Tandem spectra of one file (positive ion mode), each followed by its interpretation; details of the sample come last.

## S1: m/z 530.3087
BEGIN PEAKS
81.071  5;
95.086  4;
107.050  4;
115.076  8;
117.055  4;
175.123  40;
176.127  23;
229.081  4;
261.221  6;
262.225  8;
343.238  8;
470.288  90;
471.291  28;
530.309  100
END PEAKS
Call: Ion C28H45NNaO7+, likely [M+Na]+ of C28H45NO7; structure open. RT = 563 s

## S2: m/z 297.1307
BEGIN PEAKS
90.056  15;
105.071  100 [C8H9+];
106.074  10;
115.076  11 [C6H11O2+];
121.102  3;
131.071  3;
143.071  13;
146.027  10;
183.063  8 [C7H12NaO4+];
197.079  8 [C8H14NaO4+];
255.120  4 [C11H20NaO5+];
265.122  4;
295.116  9;
297.131  43 [C13H22NaO6+ precursor]
END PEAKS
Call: Ion C13H22NaO6+, likely [M+Na]+ of C13H22O6; structure open. Confidence 0.89. RT = 548 s

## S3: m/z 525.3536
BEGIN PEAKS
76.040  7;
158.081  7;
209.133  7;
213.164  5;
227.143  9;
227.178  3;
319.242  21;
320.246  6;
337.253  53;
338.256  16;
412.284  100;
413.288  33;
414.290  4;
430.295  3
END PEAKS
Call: Ion C28H49N2O7+, likely [M+NH4]+ of C28H45NO7; structure open. RT = 551 s

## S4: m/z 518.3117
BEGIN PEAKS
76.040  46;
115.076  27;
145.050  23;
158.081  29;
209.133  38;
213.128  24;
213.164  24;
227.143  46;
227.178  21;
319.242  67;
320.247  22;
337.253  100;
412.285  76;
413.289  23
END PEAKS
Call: Tentative formulas, best first: C29H44NO7+, score 0.61. Assuming C29H44NO7+: assigned ions: 412.285 C26H38NO3+, 337.253 C24H33O+, 319.242 C24H31+, 227.143 C16H19O+, 213.164 C16H21+, 213.128 C15H17O+, 209.133 C16H17+, 158.081 C7H12NO3+, 145.050 C6H9O4+, 115.076 C6H11O2+, 76.040 C2H6NO2+. RT = 545 s

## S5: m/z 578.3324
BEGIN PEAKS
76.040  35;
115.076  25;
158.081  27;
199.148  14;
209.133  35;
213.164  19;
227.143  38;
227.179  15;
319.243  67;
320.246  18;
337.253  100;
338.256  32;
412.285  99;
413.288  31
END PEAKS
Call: Tentative formulas, best first: C31H48NO9+, score 0.65. Assuming C31H48NO9+: main product ions: 412.285 C26H38NO3+, 337.253 C24H33O+, 319.243 C24H31+, 227.179 C17H23+, 227.143 C16H19O+, 213.164 C16H21+, 209.133 C16H17+, 199.148 C15H19+, 158.081 C7H12NO3+, 115.076 C6H11O2+. RT = 552 s

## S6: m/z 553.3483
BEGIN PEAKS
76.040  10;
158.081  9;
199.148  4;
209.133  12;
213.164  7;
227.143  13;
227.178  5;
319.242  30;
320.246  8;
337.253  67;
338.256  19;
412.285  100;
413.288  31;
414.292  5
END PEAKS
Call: Ion formula probably C29H49N2O8+. RT = 565 s

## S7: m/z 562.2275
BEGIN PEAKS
179.034  14 [C9H7O4+];
185.133  13 [C14H17+];
196.061  71 [C9H10NO4+];
214.071  23 [C9H12NO5+];
256.082  20 [C11H14NO6+];
378.169  11;
466.204  49;
467.207  15;
483.207  23;
484.213  48 [C27H32O8+•];
485.217  16;
502.225  100;
503.228  34;
504.228  11
END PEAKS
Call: Ion formula probably C28H36NO11+. Confidence 0.82. RT = 558 s

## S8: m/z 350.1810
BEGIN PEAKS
71.087  35 [C5H11+];
105.071  24 [C8H9+];
115.076  40 [C6H11O2+];
117.055  58 [C5H9O3+];
119.086  22 [C9H11+];
143.071  46;
147.081  37 [C10H11O+];
164.083  42 [C10H12O2+•];
199.061  44;
202.075  100;
211.081  50;
239.059  30;
245.066  26;
275.112  29
END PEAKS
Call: Ion formula probably C15H28NO8+. This spectrum alone may not be enough to confirm it. Confidence 0.61. RT = 550 s

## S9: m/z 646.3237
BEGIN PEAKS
84.082  100 [C5H10N+];
112.076  5 [C6H10NO+];
120.081  5 [C8H10N+];
130.066  5 [C9H8N+];
140.071  12 [C7H10NO2+];
144.102  6 [C7H14NO2+];
158.084  10;
160.076  9 [C10H10NO+];
199.108  5 [C9H15N2O3+];
231.149  5 [C14H19N2O+];
255.170  10 [C13H23N2O3+];
259.144  12 [C15H19N2O2+];
283.165  6 [C14H23N2O4+];
395.193  5 [C18H27N4O6+]
END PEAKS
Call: Ion C35H44N5O7+, likely [M+H]+ of C35H43N5O7; structure open. Likely class: Carboxylic acids and derivatives. Confidence 0.86. RT = 563 s.
Candidates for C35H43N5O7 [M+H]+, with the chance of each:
14% apicidin F, COn1cc(CC2N=C(O)C(CCCCCC(=O)O)N=C(O)C3CCCCN3C(=O)C(Cc3ccccc3)N=C2O)c2ccccc21
86% none of these

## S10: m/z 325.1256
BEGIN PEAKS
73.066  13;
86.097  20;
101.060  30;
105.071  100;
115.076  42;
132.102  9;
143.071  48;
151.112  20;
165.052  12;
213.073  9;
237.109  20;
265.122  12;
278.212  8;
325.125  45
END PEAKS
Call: Low-mass fragments fit 105.071 C8H9+, 101.060 C5H9O2+, 86.097 C5H12N+, 73.066 C4H9O+. Possible markers: 86.097 (leucine or isoleucine immonium). RT = 548 s

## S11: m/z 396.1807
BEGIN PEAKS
73.066  11 [C4H9O+];
101.060  10 [C5H9O2+];
105.071  100 [C8H9+];
115.076  20 [C6H11O2+];
117.055  53 [C5H9O3+];
143.071  16;
170.045  18 [C7H8NO4+];
239.107  13 [C16H15O2+];
263.107  22 [C18H15O2+];
318.149  32 [C21H20NO2+];
319.159  10 [C21H21NO2+•];
336.159  32 [C21H22NO3+];
363.143  17;
364.154  10 [C22H22NO4+]
END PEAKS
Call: Ion C23H26NO5+, likely [M+H]+ of C23H25NO5; structure open. This scan alone may not settle the call. Confidence 0.76. RT = 545 s

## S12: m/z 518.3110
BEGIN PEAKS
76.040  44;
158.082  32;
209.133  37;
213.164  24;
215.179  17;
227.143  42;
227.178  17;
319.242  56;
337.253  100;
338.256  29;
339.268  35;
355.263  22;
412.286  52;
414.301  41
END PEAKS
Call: Tentative formulas, best first: C29H44NO7+, score 0.77. Assuming C29H44NO7+: fragments: 414.301 C26H40NO3+, 412.286 C26H38NO3+, 355.263 C24H35O2+, 339.268 C24H35O+, 337.253 C24H33O+, 319.242 C24H31+, 227.143 C16H19O+, 215.179 C16H23+, 213.164 C16H21+, 209.133 C16H17+, 158.082 C7H12NO3+. RT = 567 s

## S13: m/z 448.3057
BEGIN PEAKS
76.040  54 [C2H6NO2+];
115.076  41 [C6H11O2+];
143.071  34;
158.082  32 [C7H12NO3+];
159.117  28 [C12H15+];
187.112  44 [C13H15O+];
209.133  38 [C16H17+];
227.143  42 [C16H19O+];
319.242  61 [C24H31+];
337.253  100 [C24H33O+];
338.256  26;
339.268  46 [C24H35O+];
412.285  73 [C26H38NO3+];
414.300  84
END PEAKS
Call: [M+H-H2O]+ of C26H43NO6; probably glycocholic acid, CC(CCC(=O)NCC(=O)O)C1CCC2C3C(O)CC4CC(O)CCC4(C)C3CC(O)C12C or a near isomer. Confidence 0.88. RT = 563 s.
Candidates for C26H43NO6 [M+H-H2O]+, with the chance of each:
21% glycocholic acid, CC(CCC(=O)NCC(=O)O)C1CCC2C3C(O)CC4CC(O)CCC4(C)C3CC(O)C12C
4% CC(CCC(=O)NCC(=O)O)C1CCC2C3(O)CCC4CC(O)CCC4(C)C3CC(O)C12C
4% glycohyocholic acid, CC(CCC(=O)NCC(=O)O)C1CCC2C3C(O)C(O)C4CC(O)CCC4(C)C3CCC12C
71% none of these

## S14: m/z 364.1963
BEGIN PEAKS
55.055  2;
73.066  9 [C4H9O+];
101.061  4;
103.040  3;
105.071  5 [C8H9+];
115.076  18 [C6H11O2+];
117.055  6 [C5H9O3+];
125.060  2;
143.071  100;
144.074  8;
145.086  2;
187.097  11 [C9H15O4+];
206.028  1;
229.107  2
END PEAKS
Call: Ion C16H30NO8+, likely [M+NH4]+ of C16H26O8; structure open. Confidence 0.77. RT = 565 s

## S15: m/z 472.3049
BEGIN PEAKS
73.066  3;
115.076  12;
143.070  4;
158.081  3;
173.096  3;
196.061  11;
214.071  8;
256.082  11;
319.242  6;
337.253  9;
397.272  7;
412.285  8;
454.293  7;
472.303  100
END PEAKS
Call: Tentative formulas, best first: C21H47NO8P+, score 0.19. Mass differences fit C2H4O2 to 412.285. Low-mass fragments fit 73.066 C4H9O+. RT = 567 s

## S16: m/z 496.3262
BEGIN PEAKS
245.154  10 [C16H21O2+];
271.169  9 [C18H23O2+];
317.227  10 [C24H29+];
335.237  36 [C24H31O+];
336.240  11;
353.248  45 [C24H33O2+];
354.251  14;
355.263  100 [C24H35O2+];
356.267  25;
371.258  18 [C24H35O3+];
425.305  7;
443.316  40;
444.319  13;
461.326  12
END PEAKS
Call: Ion formula probably C27H46NO7+. This scan alone may not settle the call. Confidence 0.64. RT = 558 s.
Candidates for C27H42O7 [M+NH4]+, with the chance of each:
22% CC(=O)C(=O)OC1CCC2(C)C(C1)CC(O)C1C2CC(O)C2(C)C(C(C)CCC(=O)O)CCC12
78% none of these

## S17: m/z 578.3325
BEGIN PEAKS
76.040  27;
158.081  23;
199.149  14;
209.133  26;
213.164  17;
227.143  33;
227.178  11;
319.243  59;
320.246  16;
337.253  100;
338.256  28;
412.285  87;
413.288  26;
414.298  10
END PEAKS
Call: Low-mass fragments fit 76.040 C2H6NO2+. RT = 563 s

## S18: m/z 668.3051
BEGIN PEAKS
313.131  100;
314.137  49;
337.253  86;
364.212  77;
407.169  80 [C20H24N4NaO4+];
412.285  37;
422.183  46;
435.240  63;
461.216  85 [C24H30N4NaO4+];
507.224  68;
536.225  47 [C26H33N4NaO7+•];
638.295  89 [C34H41N5NaO6+];
639.298  41;
668.312  64 [C35H43N5NaO7+ precursor]
END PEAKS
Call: Ion C35H43N5NaO7+, likely [M+Na]+ of C35H43N5O7; structure open. Another ion of the same compound would help confirm this. Confidence 0.79. RT = 564 s

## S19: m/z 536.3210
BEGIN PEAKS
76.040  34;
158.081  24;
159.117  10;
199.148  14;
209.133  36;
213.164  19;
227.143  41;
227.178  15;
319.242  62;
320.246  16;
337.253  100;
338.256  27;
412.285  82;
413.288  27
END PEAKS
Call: Low-mass fragments fit 159.117 C12H15+, 76.040 C2H6NO2+. RT = 568 s

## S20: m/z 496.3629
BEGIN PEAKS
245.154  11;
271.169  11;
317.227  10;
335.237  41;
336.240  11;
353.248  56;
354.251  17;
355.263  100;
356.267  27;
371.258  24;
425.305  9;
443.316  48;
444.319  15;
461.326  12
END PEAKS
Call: The ion is C28H50NO6+. Much of the strong signal is not assigned to this ion. RT = 559 s

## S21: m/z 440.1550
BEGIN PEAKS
97.029  8 [C5H5O2+];
97.066  10 [C6H9O+];
105.071  10 [C8H9+];
109.029  9 [C6H5O2+];
111.045  11 [C6H7O2+];
115.076  9 [C6H11O2+];
117.055  7 [C5H9O3+];
125.060  52 [C7H9O2+];
136.052  8;
139.076  13 [C8H11O2+];
153.055  100 [C8H9O3+];
154.063  43 [C8H10O3+•];
165.055  19 [C9H9O3+];
181.086  8 [C10H13O3+]
END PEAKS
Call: Ion formula probably C20H26NO10+. Confidence 0.52. RT = 566 s

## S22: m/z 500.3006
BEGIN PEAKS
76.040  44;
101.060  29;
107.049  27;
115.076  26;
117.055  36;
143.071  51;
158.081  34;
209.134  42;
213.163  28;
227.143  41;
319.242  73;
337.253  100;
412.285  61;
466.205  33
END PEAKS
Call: Tentative formulas, best first: C29H42NO6+, score 0.75. Assuming C29H42NO6+: main product ions: 412.285 C26H38NO3+, 337.253 C24H33O+, 319.242 C24H31+, 227.143 C16H19O+, 213.163 C16H21+, 209.134 C16H17+, 158.081 C7H12NO3+, 117.055 C5H9O3+, 115.076 C6H11O2+, 107.049 C7H7O+, 101.060 C5H9O2+, 76.040 C2H6NO2+. RT = 555 s

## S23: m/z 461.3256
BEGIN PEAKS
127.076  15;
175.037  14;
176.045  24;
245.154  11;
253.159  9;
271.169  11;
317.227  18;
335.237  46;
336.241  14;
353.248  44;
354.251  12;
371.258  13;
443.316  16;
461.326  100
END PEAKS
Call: The ion is C28H45O5+. Much of the strong signal is not assigned to this ion. RT = 559 s

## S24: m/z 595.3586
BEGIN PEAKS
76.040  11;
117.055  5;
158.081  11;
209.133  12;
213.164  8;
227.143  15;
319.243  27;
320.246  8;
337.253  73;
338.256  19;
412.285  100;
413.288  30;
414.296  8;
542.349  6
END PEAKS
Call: Tentative formulas, best first: C31H51N2O9+, score 0.21. Low-mass fragments fit 76.040 C2H6NO2+. RT = 560 s

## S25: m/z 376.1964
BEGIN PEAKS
71.050  21 [C4H7O+];
71.087  14 [C5H11+];
73.066  12 [C4H9O+];
100.113  23;
111.045  21 [C6H7O2+];
115.039  19 [C5H7O3+];
115.076  21 [C6H11O2+];
129.055  26 [C6H9O3+];
143.034  10 [C6H7O4+];
143.071  16;
143.107  100 [C8H15O2+];
171.065  16 [C8H11O4+];
356.267  42;
357.270  12
END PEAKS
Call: Ion formula probably C17H30NO8+. Confidence 0.84. RT = 561 s

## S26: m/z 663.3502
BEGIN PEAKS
84.082  100 [C5H10N+];
85.085  6;
112.076  6 [C6H10NO+];
120.081  5 [C8H10N+];
140.071  14 [C7H10NO2+];
144.102  6 [C7H14NO2+];
158.084  10;
160.076  7 [C10H10NO+];
231.149  6 [C14H19N2O+];
255.171  10 [C13H23N2O3+];
259.144  16 [C15H19N2O2+];
283.166  10 [C14H23N2O4+];
388.187  4 [C20H26N3O5+];
395.193  6 [C18H27N4O6+]
END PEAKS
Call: Ion formula probably C35H47N6O7+. Confidence 0.79. RT = 563 s

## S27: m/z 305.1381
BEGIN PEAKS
71.087  19 [C5H11+];
73.066  17 [C4H9O+];
97.102  19 [C7H13+];
101.060  36 [C5H9O2+];
105.071  100 [C8H9+];
106.074  9;
113.060  6 [C6H9O2+];
115.039  13 [C5H7O3+];
115.076  12 [C6H11O2+];
129.055  6 [C6H9O3+];
143.071  7;
221.026  6;
239.036  9;
271.154  24
END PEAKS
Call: Ion C17H21O5+, likely [M+H]+ of C17H20O5; structure open. Confidence 0.83. RT = 560 s

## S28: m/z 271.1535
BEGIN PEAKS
67.055  13 [C5H7+];
71.087  100 [C5H11+];
73.066  27 [C4H9O+];
81.071  56 [C6H9+];
95.086  55 [C7H11+];
101.024  23 [C4H5O3+];
101.060  54 [C5H9O2+];
115.039  13 [C5H7O3+];
137.133  41 [C10H17+];
153.018  11;
155.070  28 [C8H11O3+];
155.143  21 [C10H19O+];
195.138  28 [C12H19O2+];
271.154  16 [C14H23O5+ precursor]
END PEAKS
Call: Ion formula probably C14H23O5+. Confidence 0.88. RT = 567 s

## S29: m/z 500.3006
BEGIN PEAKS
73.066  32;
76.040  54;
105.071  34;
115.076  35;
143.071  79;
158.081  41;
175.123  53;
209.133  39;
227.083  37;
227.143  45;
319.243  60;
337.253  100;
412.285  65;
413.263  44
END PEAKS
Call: Low-mass fragments fit 115.076 C6H11O2+, 105.071 C8H9+, 76.040 C2H6NO2+, 73.066 C4H9O+. RT = 566 s

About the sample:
Organism: Fusarium fujikuroi
Mass spectrometer: Q Exactive
Run details: material: culture extract; treatment: unconditioned medium control; medium: high-nitrogen ICI medium (60 mM NH4NO3)
Project: Fusarium
